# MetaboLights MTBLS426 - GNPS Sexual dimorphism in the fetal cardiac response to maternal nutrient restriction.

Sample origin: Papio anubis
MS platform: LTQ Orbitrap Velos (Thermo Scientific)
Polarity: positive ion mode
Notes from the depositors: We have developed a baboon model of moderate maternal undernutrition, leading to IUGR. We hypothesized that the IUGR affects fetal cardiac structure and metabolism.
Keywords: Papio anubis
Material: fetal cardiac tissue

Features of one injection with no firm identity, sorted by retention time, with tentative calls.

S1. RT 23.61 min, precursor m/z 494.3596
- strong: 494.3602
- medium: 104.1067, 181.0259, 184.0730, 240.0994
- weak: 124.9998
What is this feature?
Likely the lipid LPC O-17:1 (C25H52NO6P, [M+H]+).
Peak assignments: 104.1067: C5H14NO+; 124.9998: C2H6O4P+; 181.0259: C5H10O5P+; 184.0730: C5H15NO4P+; 240.0994: C8H19NO5P+; 494.3602: C25H53NO6P+ precursor

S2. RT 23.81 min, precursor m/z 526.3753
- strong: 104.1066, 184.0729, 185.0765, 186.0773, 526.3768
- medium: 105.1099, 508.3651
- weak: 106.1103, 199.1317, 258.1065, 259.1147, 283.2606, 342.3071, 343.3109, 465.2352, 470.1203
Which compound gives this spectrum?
Best ion formula, uncertain: C26H55NO7P+. The selected precursor is its M+2 isotope peak.

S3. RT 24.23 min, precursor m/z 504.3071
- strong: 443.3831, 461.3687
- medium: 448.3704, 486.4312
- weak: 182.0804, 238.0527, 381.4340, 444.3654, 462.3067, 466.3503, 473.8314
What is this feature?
The ion is C23H48NNaO7P+. A better scan would help confirm this. Some main peaks are unassigned, so the spectrum may be mixed.

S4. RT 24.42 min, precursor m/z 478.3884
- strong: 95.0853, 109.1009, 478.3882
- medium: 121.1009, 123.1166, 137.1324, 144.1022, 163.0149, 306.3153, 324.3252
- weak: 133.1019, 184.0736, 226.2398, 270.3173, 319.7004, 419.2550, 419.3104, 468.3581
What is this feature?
Best ion formula, uncertain: C29H52NO4+.
Peak assignments: 95.0853: C7H11+; 109.1009: C8H13+; 121.1009: C9H13+; 123.1166: C9H15+; 133.1019: C10H13+; 137.1324: C10H17+; 144.1022: C7H14NO2+; 184.0736: C9H12O4+•; 306.3153: C21H40N+; 324.3252: C21H42NO+; 478.3882: C29H52NO4+ precursor

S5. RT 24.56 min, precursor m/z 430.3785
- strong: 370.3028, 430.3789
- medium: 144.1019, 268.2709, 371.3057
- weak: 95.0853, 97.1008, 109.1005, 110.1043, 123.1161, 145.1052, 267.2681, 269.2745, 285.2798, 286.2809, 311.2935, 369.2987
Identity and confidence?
Losses from the precursor: C3H9N to 371.3057. Low-mass fragments fit 144.1019 C7H14NO2+, 95.0853 C7H11+. No formula scored well. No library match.

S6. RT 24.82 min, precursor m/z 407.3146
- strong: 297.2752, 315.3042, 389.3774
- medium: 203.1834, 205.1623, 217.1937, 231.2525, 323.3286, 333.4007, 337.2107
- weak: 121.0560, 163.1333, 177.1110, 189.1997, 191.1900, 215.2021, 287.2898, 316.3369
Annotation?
Best ion formula, uncertain: C25H43O4+.
Peak assignments: 217.1937: C16H25+; 315.3042: C23H39+; 323.3286: C22H43O+

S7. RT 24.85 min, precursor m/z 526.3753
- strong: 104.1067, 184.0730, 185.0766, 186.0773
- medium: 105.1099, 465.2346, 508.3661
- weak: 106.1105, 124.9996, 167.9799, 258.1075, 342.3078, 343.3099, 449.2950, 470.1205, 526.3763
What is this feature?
Best ion formula, uncertain: C26H55NO7P+. Class: Glycerophospholipids. The selected precursor is its M+2 isotope peak.

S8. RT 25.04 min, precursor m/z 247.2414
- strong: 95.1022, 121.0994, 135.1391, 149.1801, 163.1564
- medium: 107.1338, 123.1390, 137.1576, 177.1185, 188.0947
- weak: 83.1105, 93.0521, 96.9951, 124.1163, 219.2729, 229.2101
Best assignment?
The ion is C18H31+. A better scan would help confirm this. Some main peaks are unassigned, so the spectrum may be mixed.

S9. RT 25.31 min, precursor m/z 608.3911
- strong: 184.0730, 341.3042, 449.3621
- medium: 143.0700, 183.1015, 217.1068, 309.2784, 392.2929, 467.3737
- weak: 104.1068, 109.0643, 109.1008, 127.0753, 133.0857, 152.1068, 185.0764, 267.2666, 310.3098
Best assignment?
Best ion formula, uncertain: C30H59NO9P+.
Peak assignments: 143.0700: C7H11O3+; 183.1015: C10H15O3+; 184.0730: C5H15NO4P+; 217.1068: C10H17O5+; 309.2784: C20H37O2+; 341.3042: C21H41O3+; 392.2929: C20H43NO4P+; 449.3621: C28H49O4+; 467.3737: C28H51O5+

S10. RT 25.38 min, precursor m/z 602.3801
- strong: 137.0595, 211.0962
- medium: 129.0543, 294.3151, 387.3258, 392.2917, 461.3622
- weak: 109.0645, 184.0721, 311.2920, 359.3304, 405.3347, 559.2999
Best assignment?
Likely the lipid PE 26:3 (C31H56NO8P, [M+H]+).
Peak assignments: 129.0543: C6H9O3+; 137.0595: C8H9O2+; 211.0962: C11H15O4+; 294.3151: C20H40N+; 387.3258: C26H43O2+; 392.2917: C20H43NO4P+; 461.3622: C29H49O4+

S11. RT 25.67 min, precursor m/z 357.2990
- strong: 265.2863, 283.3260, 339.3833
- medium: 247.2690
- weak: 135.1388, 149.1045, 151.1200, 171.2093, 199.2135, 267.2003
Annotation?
The ion is C21H41O4+. A better scan would help confirm this. Some main peaks are unassigned, so the spectrum may be mixed.

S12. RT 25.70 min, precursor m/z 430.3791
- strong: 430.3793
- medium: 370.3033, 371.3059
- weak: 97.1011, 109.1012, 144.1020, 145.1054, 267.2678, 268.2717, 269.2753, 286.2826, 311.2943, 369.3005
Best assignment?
Losses from the precursor: C3H9N to 371.3059. Low-mass fragments fit 144.1020 C7H14NO2+, 97.1011 C7H13+. No formula scored well. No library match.

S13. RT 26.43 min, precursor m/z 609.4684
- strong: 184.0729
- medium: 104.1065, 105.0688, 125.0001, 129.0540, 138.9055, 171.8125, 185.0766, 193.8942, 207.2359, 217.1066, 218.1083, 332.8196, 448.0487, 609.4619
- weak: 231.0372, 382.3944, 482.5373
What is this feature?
Low-mass fragments fit 105.0688 C8H9+, 104.1065 C5H14NO+. No formula scored well. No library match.

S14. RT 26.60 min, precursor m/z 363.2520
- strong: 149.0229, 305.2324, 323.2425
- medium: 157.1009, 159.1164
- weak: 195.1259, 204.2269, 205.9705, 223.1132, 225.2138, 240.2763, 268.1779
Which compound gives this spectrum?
Best ion formula, uncertain: C22H35O4+.
Peak assignments: 149.0229: C8H5O3+; 157.1009: C12H13+; 159.1164: C12H15+

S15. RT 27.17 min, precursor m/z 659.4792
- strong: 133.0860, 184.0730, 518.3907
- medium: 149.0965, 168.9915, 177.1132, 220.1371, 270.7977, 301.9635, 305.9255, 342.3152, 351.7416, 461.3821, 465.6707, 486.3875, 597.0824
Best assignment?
Low-mass fragments fit 149.0965 C10H13O+, 133.0860 C6H13O3+. Often a marker: 133.0860 (polyethylene glycol unit); isomers are possible. No formula scored well. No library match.

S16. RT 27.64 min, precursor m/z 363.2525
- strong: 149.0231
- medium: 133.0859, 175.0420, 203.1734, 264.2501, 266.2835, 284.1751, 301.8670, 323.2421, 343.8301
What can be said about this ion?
Tentatively Diheptyl phthalate, CCCCCCCOC(=O)c1ccccc1C(=O)OCCCCCCC or a related isomer (C22H34O4, [M+H]+). Class: Benzene and substituted derivatives.
Peak assignments: 149.0231: C8H5O3+
Candidates for C22H34O4 [M+H]+, with the chance of each: 30% Diheptyl phthalate, CCCCCCCOC(=O)c1ccccc1C(=O)OCCCCCCC; 6% Diisoheptyl phthalate, CC(C)CCCCOC(=O)c1ccccc1C(=O)OCCCCC(C)C; 64% something else

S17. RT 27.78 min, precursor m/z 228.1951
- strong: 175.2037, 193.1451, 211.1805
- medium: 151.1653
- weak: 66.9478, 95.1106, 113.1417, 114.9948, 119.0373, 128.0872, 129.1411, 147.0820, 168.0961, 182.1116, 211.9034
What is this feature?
Best ion formula, uncertain: C13H26NO2+. Some main peaks are unassigned, so the spectrum may be mixed.

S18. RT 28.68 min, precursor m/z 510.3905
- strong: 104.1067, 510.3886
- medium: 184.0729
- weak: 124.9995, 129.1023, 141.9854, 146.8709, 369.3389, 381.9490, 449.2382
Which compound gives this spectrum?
Likely the lipid LPC O-18:0 (C26H56NO6P, [M+H]+).
Peak assignments: 104.1067: C5H14NO+; 124.9995: C2H6O4P+; 184.0729: C5H15NO4P+; 510.3886: C26H57NO6P+ precursor

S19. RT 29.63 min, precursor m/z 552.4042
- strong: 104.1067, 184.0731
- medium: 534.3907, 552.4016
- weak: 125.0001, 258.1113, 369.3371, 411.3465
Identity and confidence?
Likely formula C28H58NO7P ([M+H]+, ion C28H59NO7P+). Class: Glycerophospholipids.
Peak assignments: 104.1067: C5H14NO+; 184.0731: C5H15NO4P+; 411.3465: C25H47O4+; 534.3907: C28H57NO6P+; 552.4016: C28H59NO7P+ precursor

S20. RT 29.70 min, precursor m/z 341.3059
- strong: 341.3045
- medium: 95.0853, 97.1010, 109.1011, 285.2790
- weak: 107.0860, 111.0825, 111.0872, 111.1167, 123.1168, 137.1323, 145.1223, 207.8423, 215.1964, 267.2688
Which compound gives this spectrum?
Likely the lipid MG 18:0 (C21H42O4, [M+H-H2O]+).
Peak assignments: 95.0853: C7H11+; 97.1010: C7H13+; 107.0860: C8H11+; 109.1011: C8H13+; 111.1167: C8H15+; 123.1168: C9H15+; 137.1323: C10H17+; 145.1223: C8H17O2+; 267.2688: C18H35O+; 285.2790: C18H37O2+; 341.3045: C21H41O3+ precursor

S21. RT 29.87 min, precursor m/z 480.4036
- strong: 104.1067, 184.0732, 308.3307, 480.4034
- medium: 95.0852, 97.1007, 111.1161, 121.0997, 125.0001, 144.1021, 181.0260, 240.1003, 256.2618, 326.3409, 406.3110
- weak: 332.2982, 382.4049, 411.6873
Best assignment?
Low-mass fragments fit 144.1021 C7H14NO2+, 111.1161 C8H15+, 104.1067 C5H14NO+, 97.1007 C7H13+, 95.0852 C7H11+. Often a marker: 104.1067 (choline); isomers are possible. No formula scored well. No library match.

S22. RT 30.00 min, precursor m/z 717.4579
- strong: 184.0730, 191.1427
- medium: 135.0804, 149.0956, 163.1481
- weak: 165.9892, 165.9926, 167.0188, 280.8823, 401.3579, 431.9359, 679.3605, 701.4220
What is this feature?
Low-mass fragments fit 163.1481 C12H19+, 135.0804 C9H11O+. Ranked ion formulas (unconfirmed): C41H65O10+, score 0.13. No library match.

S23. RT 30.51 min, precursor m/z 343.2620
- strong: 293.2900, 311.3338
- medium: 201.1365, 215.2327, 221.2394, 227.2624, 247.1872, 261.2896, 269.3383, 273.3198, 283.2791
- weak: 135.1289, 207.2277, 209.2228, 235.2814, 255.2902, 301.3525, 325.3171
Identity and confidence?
The ion is C23H35O2+. A better scan would help confirm this. Some main peaks are unassigned, so the spectrum may be mixed.

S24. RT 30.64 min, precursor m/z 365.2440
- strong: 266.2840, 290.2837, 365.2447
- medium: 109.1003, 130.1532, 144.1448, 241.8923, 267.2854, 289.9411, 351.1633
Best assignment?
The ion is C23H34NaO2+. Another ion of the same compound would help confirm this.

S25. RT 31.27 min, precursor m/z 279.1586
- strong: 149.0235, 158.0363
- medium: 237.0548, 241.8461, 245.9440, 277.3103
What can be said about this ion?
Likely formula C16H22O4 ([M+H]+, ion C16H23O4+).
